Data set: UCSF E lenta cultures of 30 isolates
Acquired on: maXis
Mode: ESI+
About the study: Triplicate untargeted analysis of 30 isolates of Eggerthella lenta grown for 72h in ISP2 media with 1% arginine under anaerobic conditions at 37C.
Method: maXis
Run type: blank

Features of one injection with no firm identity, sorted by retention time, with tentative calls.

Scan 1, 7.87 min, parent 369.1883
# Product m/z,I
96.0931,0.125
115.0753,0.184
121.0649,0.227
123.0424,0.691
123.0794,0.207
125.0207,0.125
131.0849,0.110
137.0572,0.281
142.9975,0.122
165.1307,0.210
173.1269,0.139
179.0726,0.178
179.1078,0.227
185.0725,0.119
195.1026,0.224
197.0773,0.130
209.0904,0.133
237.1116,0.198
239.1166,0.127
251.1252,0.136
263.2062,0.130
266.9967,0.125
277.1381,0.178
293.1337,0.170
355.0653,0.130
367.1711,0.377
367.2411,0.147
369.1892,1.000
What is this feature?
Low-mass fragments fit 142.9975 C5H3O5+.

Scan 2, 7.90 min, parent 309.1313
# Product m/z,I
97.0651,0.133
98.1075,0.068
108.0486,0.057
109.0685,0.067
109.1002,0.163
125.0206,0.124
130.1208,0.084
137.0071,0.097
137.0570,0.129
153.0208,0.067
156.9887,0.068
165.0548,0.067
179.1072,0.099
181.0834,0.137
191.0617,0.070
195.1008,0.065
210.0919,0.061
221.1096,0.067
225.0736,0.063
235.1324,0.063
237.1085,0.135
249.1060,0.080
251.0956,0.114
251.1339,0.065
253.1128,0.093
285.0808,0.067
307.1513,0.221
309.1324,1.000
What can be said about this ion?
Unassigned.

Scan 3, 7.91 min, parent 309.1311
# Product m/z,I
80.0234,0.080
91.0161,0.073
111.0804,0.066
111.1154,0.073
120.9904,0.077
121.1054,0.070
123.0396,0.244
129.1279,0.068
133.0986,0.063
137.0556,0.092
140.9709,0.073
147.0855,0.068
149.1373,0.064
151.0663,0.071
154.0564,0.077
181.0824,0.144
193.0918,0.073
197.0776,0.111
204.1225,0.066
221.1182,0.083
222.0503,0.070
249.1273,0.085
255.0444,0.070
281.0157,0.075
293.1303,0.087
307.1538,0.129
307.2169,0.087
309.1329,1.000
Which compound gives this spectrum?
Precursor loses C6H8O6 to 133.0986. Low-mass fragments fit 129.1279 C8H17O+.

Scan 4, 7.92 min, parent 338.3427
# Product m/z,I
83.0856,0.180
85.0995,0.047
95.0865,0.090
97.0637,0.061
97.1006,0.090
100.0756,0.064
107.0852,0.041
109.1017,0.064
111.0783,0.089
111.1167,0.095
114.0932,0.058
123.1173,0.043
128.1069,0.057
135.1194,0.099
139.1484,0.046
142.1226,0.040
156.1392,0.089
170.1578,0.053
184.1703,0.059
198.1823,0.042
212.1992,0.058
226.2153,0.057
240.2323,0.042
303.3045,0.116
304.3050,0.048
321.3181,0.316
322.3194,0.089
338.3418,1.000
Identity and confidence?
Composition C22H44NO+; not identified further. Estimated probability 1.00.
Annotated peaks: 338.3418: precursor | 303.3045: C22H39+ (H2O + NH3 lost) | 240.2323: C15H30NO+ (C7H14 lost) | 184.1703: C11H22NO+ | 156.1392: C9H18NO+ | 142.1226: C8H16NO+ | 139.1484: C10H19+ | 128.1069: C7H14NO+ | 123.1173: C9H15+ | 111.1167: C8H15+ | 109.1017: C8H13+ | 107.0852: C8H11+ | 100.0756: C5H10NO+ | 97.1006: C7H13+ | 95.0865: C7H11+ | 83.0856: C6H11+

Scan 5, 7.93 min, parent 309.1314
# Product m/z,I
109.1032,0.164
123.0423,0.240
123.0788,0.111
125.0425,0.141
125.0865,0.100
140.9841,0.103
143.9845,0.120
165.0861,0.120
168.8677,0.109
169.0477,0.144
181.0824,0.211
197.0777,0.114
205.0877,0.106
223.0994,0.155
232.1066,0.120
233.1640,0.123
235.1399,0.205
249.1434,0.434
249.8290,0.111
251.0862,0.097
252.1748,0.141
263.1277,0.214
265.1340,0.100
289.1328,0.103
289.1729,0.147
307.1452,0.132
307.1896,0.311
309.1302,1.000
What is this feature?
Best ion formula, uncertain: C11H21N2O8+. The call may need more than this one scan.

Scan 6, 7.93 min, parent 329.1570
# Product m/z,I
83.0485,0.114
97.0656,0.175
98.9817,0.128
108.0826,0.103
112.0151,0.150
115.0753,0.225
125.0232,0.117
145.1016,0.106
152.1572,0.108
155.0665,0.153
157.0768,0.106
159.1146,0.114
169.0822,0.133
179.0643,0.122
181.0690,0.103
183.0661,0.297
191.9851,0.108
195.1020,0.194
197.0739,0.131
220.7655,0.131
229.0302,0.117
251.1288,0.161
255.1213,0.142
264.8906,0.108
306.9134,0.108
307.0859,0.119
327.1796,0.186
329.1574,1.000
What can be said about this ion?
Best ion formula, uncertain: C14H26NaO7+. Another ion of the same compound would help confirm this.

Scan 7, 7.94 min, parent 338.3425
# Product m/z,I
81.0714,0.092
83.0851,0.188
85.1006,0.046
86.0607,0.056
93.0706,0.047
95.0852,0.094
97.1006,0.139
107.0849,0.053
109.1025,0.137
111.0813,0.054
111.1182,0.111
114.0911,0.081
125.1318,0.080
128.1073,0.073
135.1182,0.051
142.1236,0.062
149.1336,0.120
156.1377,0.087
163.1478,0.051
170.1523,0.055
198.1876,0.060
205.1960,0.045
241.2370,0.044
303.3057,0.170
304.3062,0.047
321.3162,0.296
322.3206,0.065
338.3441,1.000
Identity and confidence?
Likely formula C22H43NO ([M+H]+, ion C22H44NO+). Class: Fatty Acyls. Estimated probability 0.95.
Annotated peaks: 338.3441: precursor | 321.3162: C22H41O+ (NH3 lost) | 303.3057: C22H39+ (H2O + NH3 lost) | 163.1478: C12H19+ | 156.1377: C9H18NO+ | 149.1336: C11H17+ | 142.1236: C8H16NO+ | 128.1073: C7H14NO+ | 125.1318: C9H17+ | 114.0911: C6H12NO+ | 111.0813: C7H11O+ | 107.0849: C8H11+ | 97.1006: C7H13+ | 95.0852: C7H11+ | 93.0706: C7H9+ | 86.0607: C4H8NO+ | 85.1006: C6H13+ | 83.0851: C6H11+

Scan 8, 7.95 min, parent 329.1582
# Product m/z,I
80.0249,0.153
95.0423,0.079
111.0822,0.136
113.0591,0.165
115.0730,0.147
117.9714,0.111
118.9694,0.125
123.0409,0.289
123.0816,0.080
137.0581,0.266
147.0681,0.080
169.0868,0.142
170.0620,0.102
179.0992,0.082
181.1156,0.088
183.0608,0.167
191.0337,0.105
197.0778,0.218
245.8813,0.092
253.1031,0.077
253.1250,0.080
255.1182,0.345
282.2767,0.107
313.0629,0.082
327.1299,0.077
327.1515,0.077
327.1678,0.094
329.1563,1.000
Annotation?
Best ion formula, uncertain: C14H26NaO7+. Another ion of the same compound would help confirm this.

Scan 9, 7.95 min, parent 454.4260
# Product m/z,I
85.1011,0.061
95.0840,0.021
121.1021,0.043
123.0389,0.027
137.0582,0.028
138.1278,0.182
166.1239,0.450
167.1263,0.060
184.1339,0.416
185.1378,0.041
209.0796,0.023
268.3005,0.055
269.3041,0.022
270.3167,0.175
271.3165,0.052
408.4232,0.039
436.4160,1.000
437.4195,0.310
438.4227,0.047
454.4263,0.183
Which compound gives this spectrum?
[M+H]+ of C28H55NO3; a weak lead is 10-(octadecylamino)-10-oxodecanoic acid, CCCCCCCCCCCCCCCCCCNC(=O)CCCCCCCCC(=O)O or something close to it. Class: Fatty Acyls. Estimated probability 0.66.
Annotated peaks: 454.4263: precursor | 436.4160: C28H54NO2+ (H2O lost) | 270.3167: C18H40N+ | 268.3005: C18H38N+ | 184.1339: C10H18NO2+ | 166.1239: C10H16NO+ | 138.1278: C9H16N+ | 121.1021: C9H13+ | 85.1011: C6H13+
Structure candidates for C28H55NO3 [M+H]+, most likely first: 10-(octadecylamino)-10-oxodecanoic acid, CCCCCCCCCCCCCCCCCCNC(=O)CCCCCCCCC(=O)O: 66% | something else: 34%

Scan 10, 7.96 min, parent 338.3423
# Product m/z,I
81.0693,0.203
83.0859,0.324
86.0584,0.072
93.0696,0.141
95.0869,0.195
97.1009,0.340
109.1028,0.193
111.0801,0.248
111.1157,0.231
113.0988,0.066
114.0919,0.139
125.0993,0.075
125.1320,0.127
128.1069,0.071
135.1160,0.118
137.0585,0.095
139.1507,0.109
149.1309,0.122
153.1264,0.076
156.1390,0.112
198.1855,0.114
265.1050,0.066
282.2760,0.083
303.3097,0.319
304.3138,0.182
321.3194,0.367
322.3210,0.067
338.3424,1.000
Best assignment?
Composition C22H44NO+; not identified further.

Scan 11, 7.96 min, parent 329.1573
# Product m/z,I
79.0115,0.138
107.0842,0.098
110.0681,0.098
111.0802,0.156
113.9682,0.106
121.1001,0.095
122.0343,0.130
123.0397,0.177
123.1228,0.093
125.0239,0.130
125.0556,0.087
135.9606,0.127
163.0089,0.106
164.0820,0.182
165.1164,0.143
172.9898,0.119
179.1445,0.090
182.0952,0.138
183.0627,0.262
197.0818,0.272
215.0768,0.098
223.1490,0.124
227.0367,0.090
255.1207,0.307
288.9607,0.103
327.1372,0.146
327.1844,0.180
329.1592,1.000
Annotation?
Best ion formula, uncertain: C14H26NaO7+. Another ion of the same compound would help confirm this.

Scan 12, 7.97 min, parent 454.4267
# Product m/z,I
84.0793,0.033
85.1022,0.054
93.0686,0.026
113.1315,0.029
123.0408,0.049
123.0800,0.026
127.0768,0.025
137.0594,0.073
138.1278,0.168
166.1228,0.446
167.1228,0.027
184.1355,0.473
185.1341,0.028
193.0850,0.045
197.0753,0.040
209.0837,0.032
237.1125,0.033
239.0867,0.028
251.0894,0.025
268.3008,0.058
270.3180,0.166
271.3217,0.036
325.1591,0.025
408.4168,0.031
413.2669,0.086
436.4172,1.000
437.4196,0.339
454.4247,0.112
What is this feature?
Composition C28H56NO3+; not identified further. This scan alone may not settle the call. Estimated probability 0.95.
Annotated peaks: 454.4247: precursor | 436.4172: C28H54NO2+ (H2O lost) | 268.3008: C18H38N+ | 166.1228: C10H16NO+ | 138.1278: C9H16N+ | 137.0594: C8H9O2+ | 85.1022: C6H13+

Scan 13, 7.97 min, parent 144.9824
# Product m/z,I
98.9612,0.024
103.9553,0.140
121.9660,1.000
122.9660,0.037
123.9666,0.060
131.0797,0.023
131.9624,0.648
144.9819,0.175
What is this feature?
Best ion formula, uncertain: C5H2N2NaS+. This scan alone may not settle the call. Much of the strong signal is not assigned to this ion.

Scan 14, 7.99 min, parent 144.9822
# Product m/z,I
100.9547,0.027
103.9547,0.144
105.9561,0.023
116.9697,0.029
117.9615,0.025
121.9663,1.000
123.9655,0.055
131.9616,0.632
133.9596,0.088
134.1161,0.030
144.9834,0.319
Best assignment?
Reads as inorganic or metal-containing ion. Estimated probability 0.80.

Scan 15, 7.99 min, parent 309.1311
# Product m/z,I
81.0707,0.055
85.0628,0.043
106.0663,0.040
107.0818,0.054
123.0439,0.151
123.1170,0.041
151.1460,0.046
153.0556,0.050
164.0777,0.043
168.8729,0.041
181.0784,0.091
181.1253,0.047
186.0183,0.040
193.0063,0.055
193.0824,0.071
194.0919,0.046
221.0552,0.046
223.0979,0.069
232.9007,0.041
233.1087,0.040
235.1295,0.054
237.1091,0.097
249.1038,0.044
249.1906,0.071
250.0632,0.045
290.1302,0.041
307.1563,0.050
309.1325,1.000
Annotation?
Best ion formula, uncertain: C14H22NaO6+. The call may need more than this one scan.

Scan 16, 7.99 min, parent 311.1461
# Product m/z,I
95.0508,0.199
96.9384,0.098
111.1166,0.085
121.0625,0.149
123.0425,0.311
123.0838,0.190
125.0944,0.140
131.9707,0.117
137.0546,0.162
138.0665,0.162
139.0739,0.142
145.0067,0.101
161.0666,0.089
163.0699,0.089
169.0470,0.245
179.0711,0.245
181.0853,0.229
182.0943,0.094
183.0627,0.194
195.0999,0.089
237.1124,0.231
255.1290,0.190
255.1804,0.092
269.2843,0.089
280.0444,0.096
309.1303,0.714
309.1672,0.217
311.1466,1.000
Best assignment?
Best ion formula, uncertain: C14H24NaO6+. This scan alone may not settle the call.

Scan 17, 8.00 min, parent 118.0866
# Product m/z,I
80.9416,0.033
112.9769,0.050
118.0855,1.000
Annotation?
Best ion formula, uncertain: C5H12NO2+.

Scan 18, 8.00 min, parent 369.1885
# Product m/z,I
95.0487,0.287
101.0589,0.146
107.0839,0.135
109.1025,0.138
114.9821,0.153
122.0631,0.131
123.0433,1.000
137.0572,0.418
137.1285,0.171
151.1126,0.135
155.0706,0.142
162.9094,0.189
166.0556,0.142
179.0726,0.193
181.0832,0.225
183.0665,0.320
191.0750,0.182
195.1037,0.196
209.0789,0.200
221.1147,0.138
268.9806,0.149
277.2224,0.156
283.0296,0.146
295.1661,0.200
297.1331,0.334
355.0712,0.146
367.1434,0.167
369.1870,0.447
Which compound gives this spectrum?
Low-mass fragments fit 151.1126 C10H15O+.

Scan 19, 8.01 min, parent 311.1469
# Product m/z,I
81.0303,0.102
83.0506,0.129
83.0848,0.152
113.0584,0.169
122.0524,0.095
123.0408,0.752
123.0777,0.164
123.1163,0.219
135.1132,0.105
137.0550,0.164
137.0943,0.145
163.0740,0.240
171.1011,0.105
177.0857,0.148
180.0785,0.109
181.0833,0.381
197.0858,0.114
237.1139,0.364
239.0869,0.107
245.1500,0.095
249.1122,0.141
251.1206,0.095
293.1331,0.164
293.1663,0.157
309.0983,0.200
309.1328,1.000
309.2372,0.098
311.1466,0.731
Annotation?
Best ion formula, uncertain: C14H24NaO6+. The call may need more than this one scan.
